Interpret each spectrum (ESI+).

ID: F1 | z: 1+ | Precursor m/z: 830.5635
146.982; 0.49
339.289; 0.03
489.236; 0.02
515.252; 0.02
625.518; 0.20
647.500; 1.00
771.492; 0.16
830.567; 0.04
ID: C46H82NNaO8P+; most likely C46H82NO8P as [M+Na]+. No structure assigned. Class: Glycerophospholipids. RT = 18.9 min.
Peak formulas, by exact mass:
146.982 C2H5NaO4P+
771.492 C43H73NaO8P+ (loss of C3H9N)
830.567 precursor

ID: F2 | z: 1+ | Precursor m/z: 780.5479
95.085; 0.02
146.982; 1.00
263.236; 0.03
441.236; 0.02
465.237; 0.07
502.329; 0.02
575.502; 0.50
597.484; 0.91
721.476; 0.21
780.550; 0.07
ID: C42H80NNaO8P+; most likely C42H80NO8P as [M+Na]+. No structure assigned. Class: Glycerophospholipids. RT = 19.1 min.
Peak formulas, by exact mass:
146.982 C2H5NaO4P+
465.237 C23H39NaO6P+
721.476 C39H71NaO8P+ (loss of C3H9N)
780.550 precursor

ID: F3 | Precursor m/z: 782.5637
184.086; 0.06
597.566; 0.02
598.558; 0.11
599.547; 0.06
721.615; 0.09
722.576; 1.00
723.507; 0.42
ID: Best ion formula, uncertain: C44H81NO8P+. A better scan would help confirm this. RT = 19.2 min

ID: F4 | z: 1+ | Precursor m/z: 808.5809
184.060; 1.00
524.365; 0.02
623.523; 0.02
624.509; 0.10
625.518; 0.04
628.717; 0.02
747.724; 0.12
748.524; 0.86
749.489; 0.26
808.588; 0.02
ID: Best ion formula, uncertain: C46H83NO8P+. A better scan would help confirm this. RT = 19.5 min.
Peak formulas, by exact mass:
184.060 C8H10NO4+
624.509 C37H71NO4P+
748.524 C43H75NO7P+ (loss of C3H8O)
808.588 precursor

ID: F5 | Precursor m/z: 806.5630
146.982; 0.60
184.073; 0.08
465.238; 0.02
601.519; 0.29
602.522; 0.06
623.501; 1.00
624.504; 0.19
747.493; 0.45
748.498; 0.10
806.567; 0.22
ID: Best ion formula, uncertain: C44H82NNaO8P+. Class: Glycerophospholipids. RT = 19.5 min.
Peak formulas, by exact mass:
146.982 C2H5NaO4P+
601.519 C39H69O4+
747.493 C41H73NaO8P+ (loss of C3H9N)
806.567 precursor

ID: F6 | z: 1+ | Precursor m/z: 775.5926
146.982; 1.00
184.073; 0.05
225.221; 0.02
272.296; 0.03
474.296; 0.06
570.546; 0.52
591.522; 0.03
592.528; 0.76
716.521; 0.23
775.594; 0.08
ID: Best ion formula, uncertain: C42H84N2O8P+. A better scan would help confirm this. RT = 19.5 min.
Peak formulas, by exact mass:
184.073 C5H15NO4P+
474.296 C24H45NO6P+
570.546 C35H72NO4+
592.528 C37H70NO4+
716.521 C39H75NO8P+ (loss of C3H9N)
775.594 precursor

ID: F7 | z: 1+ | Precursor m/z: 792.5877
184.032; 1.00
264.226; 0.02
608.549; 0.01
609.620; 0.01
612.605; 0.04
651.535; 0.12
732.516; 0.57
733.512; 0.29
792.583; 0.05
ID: Best ion formula, uncertain: C46H83NO7P+. RT = 19.6 min

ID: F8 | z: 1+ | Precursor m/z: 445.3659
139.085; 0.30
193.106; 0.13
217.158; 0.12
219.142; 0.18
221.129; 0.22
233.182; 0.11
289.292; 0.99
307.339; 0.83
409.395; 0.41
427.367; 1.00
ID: Best ion formula, uncertain: C29H49O3+. A better scan would help confirm this. Much of the strong signal is not assigned to this ion. RT = 19.6 min

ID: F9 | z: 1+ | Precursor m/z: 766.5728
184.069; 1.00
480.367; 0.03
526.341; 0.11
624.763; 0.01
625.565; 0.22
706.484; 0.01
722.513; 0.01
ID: The ion is C44H81NO7P+. Much of the strong signal is not assigned to this ion. RT = 19.7 min

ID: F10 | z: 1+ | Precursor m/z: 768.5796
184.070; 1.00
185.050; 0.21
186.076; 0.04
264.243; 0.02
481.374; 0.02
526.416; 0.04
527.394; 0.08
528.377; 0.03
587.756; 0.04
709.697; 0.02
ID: Best ion formula, uncertain: C44H81NO7P+. What was isolated is the M+2 isotope of that ion. RT = 19.7 min

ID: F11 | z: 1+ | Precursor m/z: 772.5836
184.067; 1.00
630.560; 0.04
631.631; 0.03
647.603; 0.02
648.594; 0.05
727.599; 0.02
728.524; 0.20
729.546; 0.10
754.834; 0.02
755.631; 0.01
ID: The ion is C43H83NO8P+. Much of the strong signal is not assigned to this ion. RT = 19.8 min

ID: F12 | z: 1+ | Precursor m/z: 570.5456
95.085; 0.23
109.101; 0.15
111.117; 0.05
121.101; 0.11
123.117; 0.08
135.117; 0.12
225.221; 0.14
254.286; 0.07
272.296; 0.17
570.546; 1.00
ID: By mass alone: 135.117 C10H15+, 123.117 C9H15+, 121.101 C9H13+, 111.117 C8H15+, 109.101 C8H13+, 95.085 C7H11+. Formula: undetermined. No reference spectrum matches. RT = 19.9 min

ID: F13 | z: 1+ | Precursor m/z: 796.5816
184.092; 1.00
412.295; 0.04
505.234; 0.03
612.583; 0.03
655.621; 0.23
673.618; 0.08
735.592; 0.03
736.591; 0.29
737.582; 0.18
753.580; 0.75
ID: Best ion formula, uncertain: C45H83NO8P+. A better scan would help confirm this. RT = 19.9 min

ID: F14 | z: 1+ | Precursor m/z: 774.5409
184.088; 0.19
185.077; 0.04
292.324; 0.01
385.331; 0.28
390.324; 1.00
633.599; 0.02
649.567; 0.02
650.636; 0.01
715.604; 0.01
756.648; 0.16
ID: Tentatively the lipid PE 40:6 (C45H78NO8P, [M+H-H2O]+). RT = 19.9 min.
Peak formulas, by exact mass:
385.331 C23H45O4+

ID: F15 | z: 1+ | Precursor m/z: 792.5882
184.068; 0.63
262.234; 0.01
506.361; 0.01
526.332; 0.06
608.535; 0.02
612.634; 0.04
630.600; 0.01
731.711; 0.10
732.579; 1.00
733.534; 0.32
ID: Best ion formula, uncertain: C46H83NO7P+. A better scan would help confirm this. RT = 20.0 min

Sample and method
Species: Homo sapiens
MS platform: LTQ Velos ETD
Study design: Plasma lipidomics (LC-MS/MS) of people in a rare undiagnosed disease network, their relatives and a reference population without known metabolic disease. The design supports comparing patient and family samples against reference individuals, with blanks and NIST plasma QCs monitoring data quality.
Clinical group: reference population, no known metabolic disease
Material: blood plasma
Method: LC-MS/MS lipidomics positive mode
Data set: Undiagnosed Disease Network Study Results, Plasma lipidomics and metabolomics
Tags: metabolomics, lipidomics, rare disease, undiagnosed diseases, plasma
